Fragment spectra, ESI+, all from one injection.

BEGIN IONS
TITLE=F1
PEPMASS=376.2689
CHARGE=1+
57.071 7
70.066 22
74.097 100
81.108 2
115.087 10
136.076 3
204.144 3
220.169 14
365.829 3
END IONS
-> Low-mass fragments fit 115.087 C5H11N2O+, 74.097 C4H12N+. Tentative formulas, best first: C19H38NO6+, score 0.39. tR 2.5 min.

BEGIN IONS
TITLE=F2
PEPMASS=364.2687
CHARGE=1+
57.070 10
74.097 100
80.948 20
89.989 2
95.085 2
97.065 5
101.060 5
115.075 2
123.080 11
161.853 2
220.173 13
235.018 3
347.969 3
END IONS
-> Tentative formulas, best first: C18H38NO6+, score 0.69. If C18H38NO6+: fragment formulas: 123.080 C8H11O+, 101.060 C5H9O2+, 97.065 C6H9O+, 57.070 C4H9+. tR 2.8 min.

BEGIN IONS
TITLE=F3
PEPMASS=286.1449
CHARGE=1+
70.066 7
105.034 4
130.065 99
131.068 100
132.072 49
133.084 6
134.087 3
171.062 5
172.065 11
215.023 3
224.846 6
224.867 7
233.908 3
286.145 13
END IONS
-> Tentative composition C17H20NO3+. Much of the strong signal is not assigned to this ion. tR 2.8 min.

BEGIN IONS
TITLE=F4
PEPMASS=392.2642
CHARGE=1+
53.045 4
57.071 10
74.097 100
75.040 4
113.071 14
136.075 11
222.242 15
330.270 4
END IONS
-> Low-mass fragments fit 136.075 C8H10NO+, 113.071 C5H9N2O+. tR 2.8 min.

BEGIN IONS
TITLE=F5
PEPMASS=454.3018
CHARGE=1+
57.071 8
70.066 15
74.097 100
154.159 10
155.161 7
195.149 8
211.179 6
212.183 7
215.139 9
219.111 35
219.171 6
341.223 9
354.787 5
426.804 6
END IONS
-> Low-mass fragments fit 154.159 C10H20N+, 74.097 C4H12N+. tR 2.9 min.

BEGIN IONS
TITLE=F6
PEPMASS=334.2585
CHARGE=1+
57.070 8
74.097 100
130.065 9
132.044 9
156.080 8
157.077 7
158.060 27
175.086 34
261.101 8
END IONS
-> Tentative composition C17H36NO5+. tR 2.9 min.
Peaks:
- 57.070 C4H9+
- 74.097 C4H12N+
- 130.065 C9H8N+

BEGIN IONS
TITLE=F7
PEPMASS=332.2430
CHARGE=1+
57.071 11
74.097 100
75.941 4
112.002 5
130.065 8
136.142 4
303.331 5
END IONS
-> Tentative composition C17H34NO5+. tR 3.0 min.
Peaks:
- 57.071 C4H9+
- 74.097 C4H12N+
- 112.002 C4H2NO3+
- 130.065 C9H8N+

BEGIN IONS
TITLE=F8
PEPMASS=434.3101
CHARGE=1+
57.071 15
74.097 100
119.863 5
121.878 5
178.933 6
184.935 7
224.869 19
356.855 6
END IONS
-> Low-mass fragments fit 74.097 C4H12N+. Tentative formulas, best first: C22H44NO7+, score 0.14. tR 3.1 min.

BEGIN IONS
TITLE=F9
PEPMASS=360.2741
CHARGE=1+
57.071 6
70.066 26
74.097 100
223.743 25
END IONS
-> Tentative composition C19H38NO5+. tR 3.1 min.
Peaks:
- 57.071 C4H9+
- 70.066 C4H8N+
- 74.097 C4H12N+

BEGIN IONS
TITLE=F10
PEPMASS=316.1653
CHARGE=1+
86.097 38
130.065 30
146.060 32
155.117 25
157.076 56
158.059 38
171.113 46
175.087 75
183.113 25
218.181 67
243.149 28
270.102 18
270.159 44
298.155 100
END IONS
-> [M+H]+ of C17H21N3O3; a weak lead is CC(C)CC1NC(=O)C2CC3(O)c4ccccc4NC3N2C1=O or something close to it. tR 3.1 min.
Possible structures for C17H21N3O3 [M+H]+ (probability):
- 0.58 CC(C)CC1NC(=O)C2CC3(O)c4ccccc4NC3N2C1=O
- 0.08 CCC(C)C1NC(=O)C2CC3(O)c4ccccc4NC3N2C1=O (in silico)
- 0.34 other
Peaks:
- 86.097 C5H12N+
- 130.065 C9H8N+
- 146.060 C9H8NO+
- 155.117 C8H15N2O+
- 157.076 C10H9N2+
- 158.059 C10H8NO+
- 171.113 C8H15N2O2+
- 175.087 C10H11N2O+
- 183.113 C9H15N2O2+
- 243.149 C15H19N2O+ loss of C2H3NO2
- 298.155 C17H20N3O2+ loss of H2O

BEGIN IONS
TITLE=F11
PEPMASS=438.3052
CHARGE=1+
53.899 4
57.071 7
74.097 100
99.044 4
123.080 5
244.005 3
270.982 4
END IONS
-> Low-mass fragments fit 74.097 C4H12N+. Tentative formulas, best first: C21H44NO8+, score 0.47. tR 3.2 min.

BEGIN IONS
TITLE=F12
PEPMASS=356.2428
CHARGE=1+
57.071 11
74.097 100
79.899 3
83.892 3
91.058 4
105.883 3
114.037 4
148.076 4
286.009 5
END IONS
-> Tentative composition C19H34NO5+. tR 3.2 min.
Peaks:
- 57.071 C4H9+
- 74.097 C4H12N+

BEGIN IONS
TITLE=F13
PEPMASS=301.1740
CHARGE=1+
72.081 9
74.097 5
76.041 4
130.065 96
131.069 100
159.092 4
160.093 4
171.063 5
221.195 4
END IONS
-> Low-mass fragments fit 130.065 C9H8N+, 72.081 C4H10N+. Possible markers: 130.065 (indole methylene). tR 3.2 min.

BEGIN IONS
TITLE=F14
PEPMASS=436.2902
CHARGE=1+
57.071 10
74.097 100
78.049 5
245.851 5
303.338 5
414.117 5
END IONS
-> Low-mass fragments fit 74.097 C4H12N+. Tentative formulas, best first: C21H42NO8+, score 0.25. tR 3.3 min.

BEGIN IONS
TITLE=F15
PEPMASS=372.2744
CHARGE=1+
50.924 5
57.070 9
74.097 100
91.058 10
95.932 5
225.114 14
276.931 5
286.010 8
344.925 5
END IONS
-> Tentative composition C20H38NO5+. tR 3.4 min.
Peaks:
- 57.070 C4H9+
- 74.097 C4H12N+

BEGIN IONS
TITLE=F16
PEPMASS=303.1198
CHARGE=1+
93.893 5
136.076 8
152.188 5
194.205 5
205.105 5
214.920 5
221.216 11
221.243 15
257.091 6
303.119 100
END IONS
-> Ion formula C15H20NaO5+; adduct and structure open. Another ion of the same compound would help confirm this. tR 3.4 min.

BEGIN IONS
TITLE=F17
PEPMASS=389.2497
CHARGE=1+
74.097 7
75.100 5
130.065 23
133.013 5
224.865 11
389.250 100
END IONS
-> Low-mass fragments fit 130.065 C9H8N+, 74.097 C4H12N+. Possible markers: 130.065 (indole methylene). tR 3.5 min.

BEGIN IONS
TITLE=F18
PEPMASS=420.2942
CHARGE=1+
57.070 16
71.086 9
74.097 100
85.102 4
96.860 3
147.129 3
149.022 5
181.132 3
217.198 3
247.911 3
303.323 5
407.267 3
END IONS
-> Low-mass fragments fit 74.097 C4H12N+, 71.086 C5H11+. Tentative formulas, best first: C21H42NO7+, score 0.11. tR 3.5 min.

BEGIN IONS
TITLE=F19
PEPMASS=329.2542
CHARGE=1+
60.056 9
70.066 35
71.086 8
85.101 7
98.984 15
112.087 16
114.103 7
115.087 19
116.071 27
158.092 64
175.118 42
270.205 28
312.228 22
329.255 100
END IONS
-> [M+H]+ of C16H32N4O3; a weak lead is C10:0 N-Acyl Arginine, CCCCCCCCCC(=O)NC(CCCNC(=N)N)C(=O)O or something close to it. The candidate was generated in silico. Class: Carboxylic acids and derivatives. tR 3.9 min.
Possible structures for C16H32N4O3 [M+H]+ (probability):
- 0.78 C10:0 N-Acyl Arginine, CCCCCCCCCC(=O)NC(CCCNC(=N)N)C(=O)O (in silico)
- 0.22 other
Peaks:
- 70.066 C4H8N+
- 71.086 C5H11+
- 85.101 C6H13+
- 112.087 C5H10N3+
- 114.103 C5H12N3+
- 115.087 C5H11N2O+
- 116.071 C5H10NO2+
- 158.092 C6H12N3O2+
- 175.118 C6H15N4O2+
- 312.228 C16H30N3O3+ loss of NH3
- 329.255 C16H33N4O3+ precursor

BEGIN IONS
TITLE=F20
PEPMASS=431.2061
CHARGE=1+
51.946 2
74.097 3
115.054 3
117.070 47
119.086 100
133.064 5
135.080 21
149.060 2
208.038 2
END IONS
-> Tentative composition C24H31O7+. tR 4.3 min.
Peaks:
- 117.070 C9H9+
- 119.086 C9H11+
- 133.064 C9H9O+
- 135.080 C9H11O+

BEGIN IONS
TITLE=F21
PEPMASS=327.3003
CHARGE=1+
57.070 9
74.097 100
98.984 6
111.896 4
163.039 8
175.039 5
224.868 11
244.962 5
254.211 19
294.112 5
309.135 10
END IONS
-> Low-mass fragments fit 74.097 C4H12N+. Tentative formulas, best first: C19H39N2O2+, score 0.49. tR 4.3 min.

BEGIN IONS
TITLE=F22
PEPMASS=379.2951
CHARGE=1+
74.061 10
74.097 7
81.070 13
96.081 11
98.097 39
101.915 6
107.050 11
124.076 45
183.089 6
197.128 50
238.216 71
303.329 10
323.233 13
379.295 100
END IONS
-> C22H39N2O3+; most likely C22H38N2O3 as [M+H]+. No structure assigned. tR 4.4 min.
Possible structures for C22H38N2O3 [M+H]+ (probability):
- 0.06 CC1(C)CC2(CC(C)(C)N1OC1CCCCC1)OC1(CCCCC1)NC2=O
- 0.05 CC1(C)CC2(CC(C)(C)N1OC1CCCCC1)NC(=O)C1(CCCCC1)O2
- 0.89 other
Peaks:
- 74.061 C3H8NO+
- 74.097 C4H12N+
- 81.070 C6H9+
- 96.081 C6H10N+
- 98.097 C6H12N+
- 107.050 C7H7O+
- 124.076 C7H10NO+
- 197.128 C10H17N2O2+
- 238.216 C15H28NO+
- 323.233 C18H31N2O3+ loss of C4H8
- 379.295 C22H39N2O3+ precursor

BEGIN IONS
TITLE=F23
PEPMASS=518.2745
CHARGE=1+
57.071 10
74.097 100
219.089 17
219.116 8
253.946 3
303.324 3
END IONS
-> Tentative formulas, best first: C28H40NO8+, score 0.62. If C28H40NO8+: fragment formulas: 219.116 C17H15+, 74.097 C4H12N+, 57.071 C4H9+. tR 4.5 min.

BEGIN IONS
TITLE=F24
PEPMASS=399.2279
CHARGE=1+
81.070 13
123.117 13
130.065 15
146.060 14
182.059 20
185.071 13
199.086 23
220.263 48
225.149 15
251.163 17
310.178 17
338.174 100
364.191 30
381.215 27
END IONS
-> Tentative composition C23H31N2O4+. tR 4.5 min.
Peaks:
- 81.070 C6H9+
- 123.117 C9H15+
- 130.065 C9H8N+
- 146.060 C9H8NO+
- 182.059 C12H8NO+
- 185.071 C11H9N2O+
- 199.086 C12H11N2O+
- 225.149 C13H21O3+
- 338.174 C21H24NO3+ loss of C2H7NO
- 364.191 C23H26NO3+ loss of H2O + NH3

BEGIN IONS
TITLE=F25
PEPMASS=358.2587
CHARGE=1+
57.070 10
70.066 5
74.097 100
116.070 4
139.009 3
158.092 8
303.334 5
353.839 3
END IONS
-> Tentative composition C19H36NO5+. tR 4.6 min.
Peaks:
- 57.070 C4H9+
- 70.066 C4H8N+
- 74.097 C4H12N+
- 116.070 C5H10NO2+

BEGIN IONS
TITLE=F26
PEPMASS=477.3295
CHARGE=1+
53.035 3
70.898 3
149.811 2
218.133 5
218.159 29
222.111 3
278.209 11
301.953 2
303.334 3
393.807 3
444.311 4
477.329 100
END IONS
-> Ion formula C25H46N2NaO5+; adduct and structure open. Another ion of the same compound would help confirm this. tR 4.6 min.

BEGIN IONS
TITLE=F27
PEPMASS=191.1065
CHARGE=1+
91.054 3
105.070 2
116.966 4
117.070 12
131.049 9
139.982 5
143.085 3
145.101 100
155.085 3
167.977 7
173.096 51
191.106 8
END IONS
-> Likely Butylphthalide, CCCCC1OC(=O)c2ccccc21 (C12H14O2, [M+H]+). tR 4.7 min.
Possible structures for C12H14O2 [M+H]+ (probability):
- 0.74 Butylphthalide, CCCCC1OC(=O)c2ccccc21
- 0.26 other
Peaks:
- 117.070 C9H9+ loss of C3H6O2
- 131.049 C9H7O+ loss of C3H8O
- 145.101 C11H13+ loss of CH2O2
- 173.096 C12H13O+ loss of H2O
- 191.106 C12H15O2+ precursor

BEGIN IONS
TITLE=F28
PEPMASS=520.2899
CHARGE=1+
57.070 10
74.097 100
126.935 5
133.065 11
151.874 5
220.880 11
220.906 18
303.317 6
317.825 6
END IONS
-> Low-mass fragments fit 74.097 C4H12N+. Tentative formulas, best first: C28H42NO8+, score 0.22. tR 4.9 min.

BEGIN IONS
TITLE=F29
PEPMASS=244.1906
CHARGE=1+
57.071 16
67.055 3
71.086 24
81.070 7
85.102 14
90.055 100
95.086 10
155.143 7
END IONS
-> C13H26NO3+; most likely C13H25NO3 as [M+H]+. No structure assigned. Class: Carboxylic acids and derivatives. tR 5.0 min.
Possible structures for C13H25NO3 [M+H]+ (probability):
- 0.24 Ala-C10:0, CCCCCCCCCC(=O)NC(C)C(=O)O
- 0.76 other
Peaks:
- 57.071 C4H9+
- 71.086 C5H11+
- 81.070 C6H9+
- 85.102 C6H13+
- 90.055 C3H8NO2+
- 95.086 C7H11+
- 155.143 C10H19O+ loss of C3H7NO2

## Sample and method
Organism or sample type: Bacillus subtilis
Mass spectrometer: Q Exactive HF
Preparation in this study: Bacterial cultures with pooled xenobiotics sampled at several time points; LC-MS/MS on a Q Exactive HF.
Time: time point 0
Method: Q Exactive HF
Study: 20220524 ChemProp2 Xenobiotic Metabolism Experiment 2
